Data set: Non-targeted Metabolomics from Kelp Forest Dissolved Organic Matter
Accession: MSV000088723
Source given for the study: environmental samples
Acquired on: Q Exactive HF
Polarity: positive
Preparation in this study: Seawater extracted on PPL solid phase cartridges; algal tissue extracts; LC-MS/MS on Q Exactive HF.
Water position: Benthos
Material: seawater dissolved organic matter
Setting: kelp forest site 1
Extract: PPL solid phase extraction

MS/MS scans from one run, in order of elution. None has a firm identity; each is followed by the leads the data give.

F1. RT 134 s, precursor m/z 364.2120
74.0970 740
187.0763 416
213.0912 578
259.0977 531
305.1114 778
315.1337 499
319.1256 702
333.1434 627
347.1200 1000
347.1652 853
Tentative composition C20H30NO5+. Some main peaks are unassigned, so the spectrum may be mixed.

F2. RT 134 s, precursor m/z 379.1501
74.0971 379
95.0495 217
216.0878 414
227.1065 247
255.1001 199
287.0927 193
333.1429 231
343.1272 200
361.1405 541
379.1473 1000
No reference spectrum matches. No confident formula. Precursor loses H2O to 361.1405. Low-mass fragments fit 95.0495 C6H7O+, 74.0971 C4H12N+.

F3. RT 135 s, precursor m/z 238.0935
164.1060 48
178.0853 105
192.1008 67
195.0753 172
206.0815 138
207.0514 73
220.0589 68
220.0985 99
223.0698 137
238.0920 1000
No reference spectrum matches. No confident formula. Precursor loses CH5N to 207.0514.

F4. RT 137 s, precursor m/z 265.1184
203.1185 96 = C12H15N2O+ (loss of CH2O3)
215.1178 76
218.7864 90
219.1130 85 = C12H15N2O2+ (loss of CH2O2)
233.0917 74 = C12H13N2O3+ (loss of CH4O)
233.1295 105
237.1230 175 = C12H17N2O3+ (loss of CO)
247.1073 437
247.1436 258
265.1180 1000 = C13H17N2O4+ (precursor)
Ion C13H17N2O4+, likely [M+H]+ of C13H16N2O4; structure open.

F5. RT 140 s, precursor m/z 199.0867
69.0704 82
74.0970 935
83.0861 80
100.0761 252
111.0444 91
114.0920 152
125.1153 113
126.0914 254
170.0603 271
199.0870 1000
Tentative composition C12H11N2O+.

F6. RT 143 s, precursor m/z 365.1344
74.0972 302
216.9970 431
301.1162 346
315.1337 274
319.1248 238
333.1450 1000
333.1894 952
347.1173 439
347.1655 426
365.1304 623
Tentative composition C17H21N2O7+.

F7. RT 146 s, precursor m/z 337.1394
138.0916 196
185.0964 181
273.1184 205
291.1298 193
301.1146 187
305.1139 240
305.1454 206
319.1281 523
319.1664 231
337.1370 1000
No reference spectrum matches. No confident formula. Precursor loses CH4O to 305.1139. Low-mass fragments fit 138.0916 C8H12NO+.

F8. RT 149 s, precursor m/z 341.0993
74.0971 154
108.0564 97 = C5H6N3+
120.0446 361 = C7H6NO+
176.0568 761 = C7H6N5O+
180.0878 75
181.0900 88
267.0996 89 = C13H11N6O+ (loss of C2H2O3)
269.1149 82 = C13H13N6O+ (loss of C2O3)
295.0935 537 = C14H11N6O2+ (loss of CH2O2)
313.1044 1000 = C14H13N6O3+ (loss of CO)
[M+H]+ of C15H12N6O4; best candidate, uncertain: Nc1nc2ncc(CN(C=O)c3ccc(C(=O)O)cc3)nc2c(=O)[nH]1.
Possible structures for C15H12N6O4 [M+H]+ (probability): Nc1nc2ncc(CN(C=O)c3ccc(C(=O)O)cc3)nc2c(=O)[nH]1, p=0.52; Nc1nc2ncc(CNc3ccc(C(=O)C(=O)O)cc3)nc2c(=O)[nH]1, p=0.05; something else, p=0.43

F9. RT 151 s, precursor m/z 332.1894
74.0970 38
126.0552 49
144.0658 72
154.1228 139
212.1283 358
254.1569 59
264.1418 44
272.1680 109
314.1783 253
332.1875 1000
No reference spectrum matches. Formula candidates: C16H30NO4S+ 0.86. Top candidate: [M+H]+ of C16H29NO4S. Under C16H30NO4S+: main product ions: 314.1783 C16H28NO3S+, 272.1680 C14H26NO2S+, 264.1418 C15H22NOS+, 212.1283 C11H18NO3+, 154.1228 C9H16NO+, 144.0658 C6H10NO3+, 126.0552 C6H8NO2+, 74.0970 C4H12N+. Precursor loses H2O to 314.1783, C2H4O2 to 272.1680.

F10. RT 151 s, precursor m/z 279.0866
69.0342 226 = C4H5O+
111.0444 696 = C6H7O2+
191.0702 376 = C11H11O3+ (loss of C3H4O3)
203.1181 625
219.0650 849 = C12H11O4+ (loss of C2H4O2)
221.0446 400 = C11H9O5+ (loss of C3H6O)
247.1082 1000
261.0767 204 = C14H13O5+ (loss of H2O)
261.1232 208
279.0868 638 = C14H15O6+ (precursor)
Composition C14H15O6+; not identified further.

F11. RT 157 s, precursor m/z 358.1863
57.0705 74 = C4H9+
74.0971 1000 = C4H12N+
87.0447 70 = C4H7O2+
89.0603 126 = C4H9O2+
103.0395 182 = C4H7O3+
116.0709 50 = C5H10NO2+
133.0861 74 = C6H13O3+
217.9792 123
295.1154 64
303.3350 49
Tentative composition C17H28NO7+.

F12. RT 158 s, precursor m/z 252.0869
164.0716 76 = C9H10NO2+ (loss of C3H4O3)
192.0670 65
192.1022 89
206.0814 68 = C11H12NO3+ (loss of CH2O2)
206.1183 91
216.0664 89 = C12H10NO3+ (loss of 2 H2O)
220.0979 119
234.0768 239 = C12H12NO4+ (loss of H2O)
234.1139 96
252.0872 1000 = C12H14NO5+ (precursor)
Ion C12H14NO5+, likely [M+H]+ of C12H13NO5; structure open.

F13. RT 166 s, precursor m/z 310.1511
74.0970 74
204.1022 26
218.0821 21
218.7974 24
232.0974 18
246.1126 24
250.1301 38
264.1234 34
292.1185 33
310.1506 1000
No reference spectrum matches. No confident formula. Precursor loses C2H4O2 to 250.1301. Low-mass fragments fit 74.0970 C4H12N+.

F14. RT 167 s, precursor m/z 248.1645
60.0815 136 = C3H10N+
100.0398 89 = C4H6NO2+
129.0701 223 = C10H9+
147.0807 111 = C10H11O+
147.1171 92 = C11H15+
149.0711 277
174.1277 107 = C12H16N+ (loss of C3H6O2)
203.0819 283
230.1169 53
248.1645 1000 = C15H22NO2+ (precursor)
Composition C15H22NO2+; not identified further.

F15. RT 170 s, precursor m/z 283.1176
89.0602 733 = C4H9O2+
109.0653 528 = C7H9O+
121.0650 578 = C8H9O+
135.0807 560 = C9H11O+
149.0963 533 = C10H13O+
163.0752 749 = C10H11O2+
177.0903 698
219.0678 717
219.1016 511 = C13H15O3+ (loss of CH2O2 + H2O)
268.9774 1000
Ion C14H19O6+, likely [M+H]+ of C14H18O6; structure open.

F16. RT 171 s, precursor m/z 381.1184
74.0971 1000
215.1081 545 = C14H15O2+
218.1443 792
227.1070 554 = C15H15O2+
229.0863 560 = C14H13O3+
243.1029 695 = C15H15O3+
317.1045 683
363.1152 679
363.1535 607
381.1198 753 = C18H21O9+ (precursor)
Tentative composition C18H21O9+. A better scan would help confirm this.

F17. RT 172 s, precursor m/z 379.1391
74.0969 379
173.0962 348 = C12H13O+
199.1123 292 = C14H15O+
213.0913 316 = C14H13O2+
227.1072 370 = C15H15O2+
269.1181 294 = C17H17O3+
333.1414 288
347.1605 316
361.1371 587
379.1381 1000 = C19H23O8+ (precursor)
Ion C19H23O8+, likely [M+H]+ of C19H22O8; structure open.

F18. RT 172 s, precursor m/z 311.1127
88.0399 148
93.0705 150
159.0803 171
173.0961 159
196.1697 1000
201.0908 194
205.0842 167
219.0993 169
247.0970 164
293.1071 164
Ion C15H19O7+, likely [M+H]+ of C15H18O7; structure open.

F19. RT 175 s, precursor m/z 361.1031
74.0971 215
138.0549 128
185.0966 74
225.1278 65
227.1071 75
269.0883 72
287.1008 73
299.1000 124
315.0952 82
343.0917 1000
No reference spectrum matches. No confident formula. Low-mass fragments fit 138.0549 C7H8NO2+, 74.0971 C4H12N+.

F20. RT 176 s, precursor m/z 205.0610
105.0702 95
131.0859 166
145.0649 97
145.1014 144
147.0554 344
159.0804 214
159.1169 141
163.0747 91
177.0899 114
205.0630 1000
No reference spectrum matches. No confident formula. Low-mass fragments fit 105.0702 C8H9+.

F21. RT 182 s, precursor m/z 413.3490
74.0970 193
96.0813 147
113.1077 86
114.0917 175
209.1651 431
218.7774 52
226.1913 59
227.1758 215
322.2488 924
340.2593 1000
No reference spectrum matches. Formula candidates: C22H45N4O3+ 0.34. Low-mass fragments fit 114.0917 C6H12NO+, 113.1077 C6H13N2+, 96.0813 C6H10N+, 74.0970 C4H12N+.

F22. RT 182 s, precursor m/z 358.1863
57.0706 84 = C4H9+
74.0971 1000 = C4H12N+
99.0443 67 = C5H7O2+
215.1074 61 = C14H15O2+
220.1022 95
259.0986 55
263.0934 59
277.1093 68
295.1177 68 = C15H19O6+ (loss of C2H9NO)
323.1127 85
Tentative composition C17H28NO7+. A better scan would help confirm this.

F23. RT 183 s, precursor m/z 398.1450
57.0706 105 = C4H9+
74.0971 1000 = C4H12N+
189.0911 44 = C12H13O2+
217.9026 110
260.0944 43
288.1249 43
292.1201 42
303.3401 46
320.1133 64 = C16H18NO6+ (loss of C2H6O3)
362.1231 42
Tentative composition C18H24NO9+. Another ion of the same compound would help confirm this.

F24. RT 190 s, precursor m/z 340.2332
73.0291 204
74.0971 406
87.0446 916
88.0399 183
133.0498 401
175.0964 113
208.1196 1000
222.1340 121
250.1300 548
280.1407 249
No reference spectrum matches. No confident formula. Low-mass fragments fit 133.0498 C5H9O4+, 88.0399 C3H6NO2+, 87.0446 C4H7O2+, 74.0971 C4H12N+, 73.0291 C3H5O2+.

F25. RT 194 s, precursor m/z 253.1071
119.0858 566 = C9H11+
133.1011 404 = C10H13+
147.0806 547 = C10H11O+
161.0961 443 = C11H13O+ (loss of C2H4O4)
175.0748 414 = C11H11O2+ (loss of C2H6O3)
179.0698 392 = C10H11O3+ (loss of C3H6O2)
189.0911 461 = C12H13O2+ (loss of CH2O2 + H2O)
193.0852 547
207.1007 1000
253.1062 554 = C13H17O5+ (precursor)
Composition C13H17O5+; not identified further.

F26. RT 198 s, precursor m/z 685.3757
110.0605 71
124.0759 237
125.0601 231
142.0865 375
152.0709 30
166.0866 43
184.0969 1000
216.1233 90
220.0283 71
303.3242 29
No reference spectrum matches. No confident formula. Low-mass fragments fit 142.0865 C7H12NO2+, 125.0601 C7H9O2+, 124.0759 C7H10NO+, 110.0605 C6H8NO+.

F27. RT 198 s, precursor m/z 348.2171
74.0971 164 = C4H12N+
124.1120 72 = C8H14N+
196.1335 41 = C11H18NO2+
218.8050 31
284.1335 24
302.1422 35
316.1907 225 = C19H26NO3+ (loss of CH4O)
330.1388 34
330.2076 28 = C20H28NO3+ (loss of H2O)
348.2183 1000 = C20H30NO4+ (precursor)
Ion C20H30NO4+, likely [M+H]+ of C20H29NO4; structure open.

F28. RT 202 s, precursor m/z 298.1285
74.0971 683 = C4H12N+
126.1281 406 = C8H16N+
150.0548 675 = C8H8NO2+
234.1128 470 = C13H16NO3+ (loss of CH2O2 + H2O)
238.1071 338 = C12H16NO4+ (loss of C2H4O2)
238.1341 935
252.1226 1000
266.1021 581 = C13H16NO5+ (loss of CH4O)
280.1185 514 = C14H18NO5+ (loss of H2O)
280.2280 531
Composition C14H20NO6+; not identified further.

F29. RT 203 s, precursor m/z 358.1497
57.0707 84 = C4H9+
74.0971 1000
125.0600 46 = C7H9O2+
147.0809 45 = C10H11O+
217.0864 59 = C13H13O3+
259.0977 68 = C15H15O4+ (loss of CH9NO4)
277.1076 81 = C15H17O5+ (loss of CH7NO3)
295.1173 47
305.1025 68 = C16H17O6+ (loss of 2 H2O + NH3)
323.1135 76 = C16H19O7+ (loss of H2O + NH3)
Tentative composition C16H24NO8+.

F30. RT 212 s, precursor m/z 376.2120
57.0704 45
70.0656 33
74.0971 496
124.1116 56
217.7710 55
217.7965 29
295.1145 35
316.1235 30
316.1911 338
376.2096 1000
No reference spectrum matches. Formula candidates: C21H30NO5+ 0.68. Under C21H30NO5+: main product ions: 316.1911 C19H26NO3+, 57.0704 C4H9+. Precursor loses C2H4O2 to 316.1911.

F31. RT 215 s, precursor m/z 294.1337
138.0921 275 = C8H12NO+
150.0912 813 = C9H12NO+
192.1023 220 = C11H14NO2+
202.1232 210 = C13H16NO+ (loss of C2H4O4)
234.1114 267
248.1299 255
258.1122 712 = C15H16NO3+ (loss of 2 H2O)
262.1081 220 = C14H16NO4+ (loss of CH4O)
276.1228 1000 = C15H18NO4+ (loss of H2O)
294.1345 836 = C15H20NO5+ (precursor)
Ion C15H20NO5+, likely [M+H]+ of C15H19NO5; structure open.

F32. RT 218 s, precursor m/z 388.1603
57.0707 76 = C4H9+
74.0970 1000 = C4H12N+
159.0805 48 = C11H11O+
175.0755 40
265.1067 36
275.0924 35
307.1181 41 = C16H19O6+ (loss of CH7NO3)
325.1286 47 = C16H21O7+ (loss of CH5NO2)
335.1130 46 = C17H19O7+ (loss of 2 H2O + NH3)
353.1205 43
Tentative composition C17H26NO9+.

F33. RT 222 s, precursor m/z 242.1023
114.0666 81
122.0602 81 = C7H8NO+
164.0701 300 = C9H10NO2+ (loss of C2H6O3)
175.0393 192 = C10H7O3+ (loss of CH9NO2)
182.0817 117 = C9H12NO3+ (loss of C2H4O2)
182.1172 178
192.0653 180 = C10H10NO3+ (loss of CH6O2)
210.0761 691 = C10H12NO4+ (loss of CH4O)
224.0902 200
242.1022 1000 = C11H16NO5+ (precursor)
Ion C11H16NO5+, likely [M+H]+ of C11H15NO5; structure open.

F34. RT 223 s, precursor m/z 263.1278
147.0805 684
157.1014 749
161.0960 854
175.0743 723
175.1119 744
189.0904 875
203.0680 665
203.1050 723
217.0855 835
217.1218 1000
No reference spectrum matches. No confident formula. Precursor loses CH2O2 to 217.1218, C2H6O to 217.0855. Low-mass fragments fit 161.0960 C11H13O+, 157.1014 C12H13+, 147.0805 C10H11O+.
